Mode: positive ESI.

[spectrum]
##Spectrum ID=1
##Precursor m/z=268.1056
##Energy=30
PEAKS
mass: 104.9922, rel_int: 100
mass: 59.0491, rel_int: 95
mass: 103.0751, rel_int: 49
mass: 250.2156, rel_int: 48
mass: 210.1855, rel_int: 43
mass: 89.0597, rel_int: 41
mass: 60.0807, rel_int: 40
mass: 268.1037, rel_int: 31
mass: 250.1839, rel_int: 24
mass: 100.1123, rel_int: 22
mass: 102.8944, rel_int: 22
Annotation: Small ions: 103.0751 C5H11O2+, 100.1123 C6H14N+, 89.0597 C4H9O2+, 60.0807 C3H10N+, 59.0491 C3H7O+. Possible markers: 89.0597 (polyethylene glycol unit). RT 47 s.

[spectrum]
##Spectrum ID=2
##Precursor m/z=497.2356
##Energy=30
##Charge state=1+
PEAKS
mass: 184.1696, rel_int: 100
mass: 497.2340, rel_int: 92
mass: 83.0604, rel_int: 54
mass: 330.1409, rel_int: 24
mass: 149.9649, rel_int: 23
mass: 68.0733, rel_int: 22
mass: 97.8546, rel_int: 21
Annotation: Best ion formula, uncertain: C20H42KO11+. This ion alone may not settle the call. Much of the strong signal is not assigned to this ion. RT 46 s.

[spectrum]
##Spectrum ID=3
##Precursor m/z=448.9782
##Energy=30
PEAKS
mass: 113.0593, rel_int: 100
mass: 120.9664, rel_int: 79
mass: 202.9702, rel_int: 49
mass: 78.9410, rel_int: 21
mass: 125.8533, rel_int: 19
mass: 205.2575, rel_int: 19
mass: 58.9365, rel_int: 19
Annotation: Reads as inorganic or metal-containing ion. RT 46 s.

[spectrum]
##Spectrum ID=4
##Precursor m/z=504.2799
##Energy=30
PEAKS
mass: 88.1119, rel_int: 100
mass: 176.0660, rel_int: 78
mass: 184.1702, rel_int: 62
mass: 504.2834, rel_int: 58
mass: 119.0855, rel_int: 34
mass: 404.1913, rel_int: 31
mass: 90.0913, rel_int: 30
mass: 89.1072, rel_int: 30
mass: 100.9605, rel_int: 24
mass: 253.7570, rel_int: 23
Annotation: Small ions: 119.0855 C9H11+, 90.0913 C4H12NO+, 89.1072 C4H13N2+, 88.1119 C5H14N+. RT 45 s.

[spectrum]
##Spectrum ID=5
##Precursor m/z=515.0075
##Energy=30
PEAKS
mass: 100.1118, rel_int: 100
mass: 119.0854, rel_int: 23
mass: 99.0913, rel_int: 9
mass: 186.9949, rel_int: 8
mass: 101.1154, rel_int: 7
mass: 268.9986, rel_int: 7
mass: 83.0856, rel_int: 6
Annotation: Small ions: 119.0854 C9H11+, 100.1118 C6H14N+, 99.0913 C5H11N2+, 83.0856 C6H11+. Tentative formulas, best first: C20H17Cl2N2O8S+, score 0.22. The spectrum may be mixed. RT 46 s.

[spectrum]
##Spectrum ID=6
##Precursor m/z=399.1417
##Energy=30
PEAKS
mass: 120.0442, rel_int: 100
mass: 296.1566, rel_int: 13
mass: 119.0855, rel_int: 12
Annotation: Best ion formula, uncertain: C17H28KO8+. This ion alone may not settle the call. Much of the strong signal is not assigned to this ion. RT 46 s.

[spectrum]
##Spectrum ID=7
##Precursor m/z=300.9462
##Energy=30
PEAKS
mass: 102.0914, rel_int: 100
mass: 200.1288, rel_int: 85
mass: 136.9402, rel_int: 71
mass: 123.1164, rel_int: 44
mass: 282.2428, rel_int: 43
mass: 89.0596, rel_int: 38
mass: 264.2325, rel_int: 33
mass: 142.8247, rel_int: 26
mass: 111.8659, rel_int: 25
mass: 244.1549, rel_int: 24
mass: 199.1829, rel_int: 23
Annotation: Small ions: 89.0596 C4H9O2+. Possible markers: 89.0596 (polyethylene glycol unit). RT 46 s.

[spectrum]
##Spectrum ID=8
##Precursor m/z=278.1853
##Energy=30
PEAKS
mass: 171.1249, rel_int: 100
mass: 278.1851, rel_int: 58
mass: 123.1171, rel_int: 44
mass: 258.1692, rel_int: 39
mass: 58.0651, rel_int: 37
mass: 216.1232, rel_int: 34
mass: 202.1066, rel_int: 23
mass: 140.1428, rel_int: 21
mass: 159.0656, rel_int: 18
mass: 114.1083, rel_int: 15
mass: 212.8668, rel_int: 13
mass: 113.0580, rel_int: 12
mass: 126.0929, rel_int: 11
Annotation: Small ions: 140.1428 C9H18N+, 58.0651 C3H8N+. RT 45 s.

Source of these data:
Sample origin: Caenorhabditis elegans
Acquired on: Thermo Orbitrap ID-X Tribrid
Run details: time: day 1 adult; genotype: wild type; medium: NGM plates with OP50, 51 mM NaCl; method: positive mode lipidomics, C18; material: whole worms (day 1 adults); sample source: C.Elegans tissue
Dataset: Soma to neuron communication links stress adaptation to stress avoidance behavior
